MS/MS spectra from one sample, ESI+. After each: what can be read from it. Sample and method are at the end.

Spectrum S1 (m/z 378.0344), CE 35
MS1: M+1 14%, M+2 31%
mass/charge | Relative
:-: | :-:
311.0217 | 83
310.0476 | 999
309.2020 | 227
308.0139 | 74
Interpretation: Likely inorganic or metal-containing ion. A better scan would help confirm this. Observed at 42.5 min.

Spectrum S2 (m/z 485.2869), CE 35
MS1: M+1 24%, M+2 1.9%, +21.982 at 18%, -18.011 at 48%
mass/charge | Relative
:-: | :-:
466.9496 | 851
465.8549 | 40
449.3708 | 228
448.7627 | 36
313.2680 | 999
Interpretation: A weak lead: LPG 16:0, C22H45O9P, [M+H]+. Much of the strong signal is not assigned to this ion. Observed at 42.7 min.

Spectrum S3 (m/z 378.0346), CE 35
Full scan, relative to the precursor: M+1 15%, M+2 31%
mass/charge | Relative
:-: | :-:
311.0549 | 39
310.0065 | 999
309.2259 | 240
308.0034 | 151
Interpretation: Likely inorganic or metal-containing ion. A better scan would help confirm this. Observed at 42.6 min.

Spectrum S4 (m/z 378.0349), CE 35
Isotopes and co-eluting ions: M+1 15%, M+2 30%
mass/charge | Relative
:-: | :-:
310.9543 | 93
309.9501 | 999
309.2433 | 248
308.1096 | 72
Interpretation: Likely inorganic or metal-containing ion. Observed at 42.7 min.

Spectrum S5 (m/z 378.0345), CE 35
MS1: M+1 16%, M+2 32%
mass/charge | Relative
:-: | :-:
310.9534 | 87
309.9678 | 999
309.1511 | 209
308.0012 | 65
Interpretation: Likely inorganic or metal-containing ion. Observed at 42.7 min.

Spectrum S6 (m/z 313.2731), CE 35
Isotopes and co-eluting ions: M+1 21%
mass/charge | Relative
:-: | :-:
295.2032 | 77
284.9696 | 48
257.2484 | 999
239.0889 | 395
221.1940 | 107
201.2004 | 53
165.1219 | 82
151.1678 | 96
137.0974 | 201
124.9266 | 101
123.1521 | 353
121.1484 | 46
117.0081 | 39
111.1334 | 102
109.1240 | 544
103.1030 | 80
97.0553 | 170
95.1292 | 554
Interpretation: Ion formula probably C19H37O3+. Much of the strong signal is not assigned to this ion. Observed at 42.6 min.

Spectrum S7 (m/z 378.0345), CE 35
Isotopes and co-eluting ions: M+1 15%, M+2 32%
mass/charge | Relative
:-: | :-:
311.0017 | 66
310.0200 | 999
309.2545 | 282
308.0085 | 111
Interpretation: Likely inorganic or metal-containing ion. A better scan would help confirm this. Observed at 42.6 min.

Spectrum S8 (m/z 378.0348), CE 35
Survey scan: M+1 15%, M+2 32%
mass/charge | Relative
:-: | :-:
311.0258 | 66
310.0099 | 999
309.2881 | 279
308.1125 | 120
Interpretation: Likely inorganic or metal-containing ion. A better scan would help confirm this. Observed at 42.7 min.

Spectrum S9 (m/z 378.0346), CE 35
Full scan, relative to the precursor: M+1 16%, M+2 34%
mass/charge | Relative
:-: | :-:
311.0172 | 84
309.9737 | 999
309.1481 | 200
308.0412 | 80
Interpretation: Likely inorganic or metal-containing ion. A better scan would help confirm this. Observed at 42.8 min.

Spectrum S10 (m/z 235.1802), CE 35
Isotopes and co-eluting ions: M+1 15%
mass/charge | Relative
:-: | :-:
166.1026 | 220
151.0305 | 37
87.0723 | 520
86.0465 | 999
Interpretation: Ion formula probably C14H23N2O+. Observed at 42.7 min.

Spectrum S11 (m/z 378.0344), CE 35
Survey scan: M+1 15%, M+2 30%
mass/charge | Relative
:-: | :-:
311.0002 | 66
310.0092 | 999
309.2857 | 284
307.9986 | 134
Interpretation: Likely inorganic or metal-containing ion. A better scan would help confirm this. Observed at 42.6 min.

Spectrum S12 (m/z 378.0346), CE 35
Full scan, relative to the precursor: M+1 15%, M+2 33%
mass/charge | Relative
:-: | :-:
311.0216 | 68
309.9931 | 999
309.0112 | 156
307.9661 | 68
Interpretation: Likely inorganic or metal-containing ion. A better scan would help confirm this. Observed at 42.8 min.

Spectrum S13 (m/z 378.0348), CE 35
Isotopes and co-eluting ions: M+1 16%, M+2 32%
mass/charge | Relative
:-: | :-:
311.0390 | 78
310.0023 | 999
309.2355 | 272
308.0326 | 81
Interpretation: Likely inorganic or metal-containing ion. A better scan would help confirm this. Observed at 42.8 min.

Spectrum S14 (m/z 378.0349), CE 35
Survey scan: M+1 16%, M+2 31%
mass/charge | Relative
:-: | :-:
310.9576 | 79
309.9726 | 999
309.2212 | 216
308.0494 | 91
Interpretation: Likely inorganic or metal-containing ion. Observed at 42.9 min.

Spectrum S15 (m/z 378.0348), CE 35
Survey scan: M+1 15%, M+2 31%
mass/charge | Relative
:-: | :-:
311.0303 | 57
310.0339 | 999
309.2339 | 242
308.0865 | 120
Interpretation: Likely inorganic or metal-containing ion. A better scan would help confirm this. Observed at 42.9 min.

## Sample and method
Listed for the study as a whole: Jatropha curcas, blank sample
Acquired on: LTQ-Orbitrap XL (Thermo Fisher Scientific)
Sample: organism: Jatropha curcas; isolate: KDRI2022_SE15_JC0002; dev stage: stage 2
Project: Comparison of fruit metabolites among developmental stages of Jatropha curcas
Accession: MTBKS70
